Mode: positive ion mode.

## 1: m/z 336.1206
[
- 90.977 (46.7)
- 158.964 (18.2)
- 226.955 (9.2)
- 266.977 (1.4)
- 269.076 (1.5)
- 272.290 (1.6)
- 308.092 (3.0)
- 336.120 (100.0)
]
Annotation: Composition C18H19NNaO4+; not identified further. This ion alone may not settle the call. Elutes at 6.5 min.

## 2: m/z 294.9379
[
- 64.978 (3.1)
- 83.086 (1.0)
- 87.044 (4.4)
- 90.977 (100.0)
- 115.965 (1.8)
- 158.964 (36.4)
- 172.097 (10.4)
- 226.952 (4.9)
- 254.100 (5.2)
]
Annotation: Reads as inorganic or metal-containing ion. Elutes at 6.6 min.

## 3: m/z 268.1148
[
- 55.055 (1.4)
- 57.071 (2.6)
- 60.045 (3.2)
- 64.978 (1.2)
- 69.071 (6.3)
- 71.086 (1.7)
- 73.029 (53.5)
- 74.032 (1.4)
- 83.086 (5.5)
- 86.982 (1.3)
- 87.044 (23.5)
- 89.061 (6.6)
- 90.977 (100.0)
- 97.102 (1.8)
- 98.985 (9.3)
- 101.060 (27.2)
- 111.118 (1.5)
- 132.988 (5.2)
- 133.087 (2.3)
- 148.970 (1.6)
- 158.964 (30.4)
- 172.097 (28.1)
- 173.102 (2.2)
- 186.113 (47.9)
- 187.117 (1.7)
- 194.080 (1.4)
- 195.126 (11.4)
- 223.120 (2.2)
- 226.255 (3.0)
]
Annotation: Formula: undetermined. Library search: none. Elutes at 6.6 min.

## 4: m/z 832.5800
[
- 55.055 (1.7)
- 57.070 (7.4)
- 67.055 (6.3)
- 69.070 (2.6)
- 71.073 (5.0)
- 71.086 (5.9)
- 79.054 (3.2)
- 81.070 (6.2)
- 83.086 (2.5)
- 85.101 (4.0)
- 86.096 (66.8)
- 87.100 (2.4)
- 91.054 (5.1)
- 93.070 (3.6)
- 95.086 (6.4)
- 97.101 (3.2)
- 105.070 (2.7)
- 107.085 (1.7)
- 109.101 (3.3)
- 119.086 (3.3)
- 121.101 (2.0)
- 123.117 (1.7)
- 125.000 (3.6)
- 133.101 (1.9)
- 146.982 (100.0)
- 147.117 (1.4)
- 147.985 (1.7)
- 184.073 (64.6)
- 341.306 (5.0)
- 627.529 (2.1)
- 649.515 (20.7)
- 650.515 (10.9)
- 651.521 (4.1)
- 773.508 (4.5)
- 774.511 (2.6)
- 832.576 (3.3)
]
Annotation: C46H84NNaO8P+; most likely C46H84NO8P as [M+Na]+. No structure assigned. Likely class: Glycerophospholipids. Elutes at 6.6 min.
Peaks:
832.576 C46H84NNaO8P+ (precursor)
773.508 C43H75NaO8P+ loss of C3H9N
341.306 C21H41O3+
146.982 C2H5NaO4P+
95.086 C7H11+
91.054 C7H7+
86.096 C5H12N+
81.070 C6H9+
71.086 C5H11+
67.055 C5H7+
57.070 C4H9+

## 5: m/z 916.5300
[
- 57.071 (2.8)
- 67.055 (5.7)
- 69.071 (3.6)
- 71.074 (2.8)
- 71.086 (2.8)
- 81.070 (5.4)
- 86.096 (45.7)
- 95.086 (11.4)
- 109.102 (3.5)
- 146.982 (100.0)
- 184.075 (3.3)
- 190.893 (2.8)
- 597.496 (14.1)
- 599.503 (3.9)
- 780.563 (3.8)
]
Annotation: Formula: undetermined. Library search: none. Elutes at 6.6 min.

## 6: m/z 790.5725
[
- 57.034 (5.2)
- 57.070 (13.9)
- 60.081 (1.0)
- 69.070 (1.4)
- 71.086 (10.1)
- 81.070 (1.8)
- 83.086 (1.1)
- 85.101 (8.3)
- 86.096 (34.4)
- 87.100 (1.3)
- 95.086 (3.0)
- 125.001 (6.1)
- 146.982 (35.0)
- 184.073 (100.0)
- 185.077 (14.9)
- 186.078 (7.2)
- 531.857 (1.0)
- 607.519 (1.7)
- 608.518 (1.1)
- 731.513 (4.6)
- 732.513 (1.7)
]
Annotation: Tentative composition C44H82NNaO7P+. Elutes at 6.6 min.
Peaks:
146.982 C2H5NaO4P+
86.096 C5H12N+
85.101 C6H13+
71.086 C5H11+
57.070 C4H9+
57.034 C3H5O+

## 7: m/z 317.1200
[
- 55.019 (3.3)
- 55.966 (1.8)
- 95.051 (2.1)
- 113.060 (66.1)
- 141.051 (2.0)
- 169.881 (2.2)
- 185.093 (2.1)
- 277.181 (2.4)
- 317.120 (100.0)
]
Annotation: C12H22NaO8+; most likely C12H22O8 as [M+Na]+. No structure assigned. This ion alone may not settle the call. Elutes at 6.6 min.
Peaks:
317.120 C12H22NaO8+ (precursor)
113.060 C6H9O2+
55.019 C3H3O+

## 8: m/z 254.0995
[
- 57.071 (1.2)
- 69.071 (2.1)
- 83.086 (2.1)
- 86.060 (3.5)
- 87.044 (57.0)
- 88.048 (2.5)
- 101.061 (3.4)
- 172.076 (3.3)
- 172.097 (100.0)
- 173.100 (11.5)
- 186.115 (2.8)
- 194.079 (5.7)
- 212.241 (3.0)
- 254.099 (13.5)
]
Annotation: Tentatively 2-[acetyl(2-acetyloxyethyl)amino]ethyl acetate, CC(=O)OCCN(CCOC(C)=O)C(C)=O (C10H17NO5, [M+Na]+). Elutes at 6.7 min.
Peaks:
254.099 C10H17NNaO5+ (precursor)
194.079 C8H13NNaO3+ loss of C2H4O2
172.097 C8H14NO3+ loss of C2H3NaO2
87.044 C4H7O2+ loss of C6H10NNaO3
Candidates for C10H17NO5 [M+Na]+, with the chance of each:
2-[acetyl(2-acetyloxyethyl)amino]ethyl acetate, CC(=O)OCCN(CCOC(C)=O)C(C)=O, p=0.65
none of these, p=0.35

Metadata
MS platform: Q Exactive
Preparation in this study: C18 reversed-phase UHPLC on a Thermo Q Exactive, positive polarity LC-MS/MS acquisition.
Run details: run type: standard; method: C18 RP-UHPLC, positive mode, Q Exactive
Dataset: ONR HumanStudy
